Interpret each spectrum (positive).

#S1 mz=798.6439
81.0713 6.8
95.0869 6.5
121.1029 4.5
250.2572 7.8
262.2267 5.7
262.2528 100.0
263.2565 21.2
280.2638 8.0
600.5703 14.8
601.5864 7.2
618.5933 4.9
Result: Tentatively the lipid HexCer 40:2;O3 (C46H87NO9, [M+H]+). (p = 0.51). It comes off at 406 s.
Fragment ions: 262.2528: C18H32N+ | 280.2638: C18H34NO+

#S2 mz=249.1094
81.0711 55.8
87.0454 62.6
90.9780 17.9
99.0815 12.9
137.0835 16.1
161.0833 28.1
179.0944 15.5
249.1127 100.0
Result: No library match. No confident formula. By mass alone: 99.0815 C6H11O+, 87.0454 C4H7O2+, 81.0711 C6H9+. It comes off at 406 s.

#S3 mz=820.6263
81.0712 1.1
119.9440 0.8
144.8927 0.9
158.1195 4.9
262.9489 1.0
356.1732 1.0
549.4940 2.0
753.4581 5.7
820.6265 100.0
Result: Best ion formula, uncertain: C48H87NO7P+. A better scan would help confirm this. It comes off at 405 s.

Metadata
Instrument: Q-Exactive
This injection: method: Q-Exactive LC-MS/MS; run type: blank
Study: 3D-Maize I
Keywords: Maize, Metabolomics, LC-MS/MS
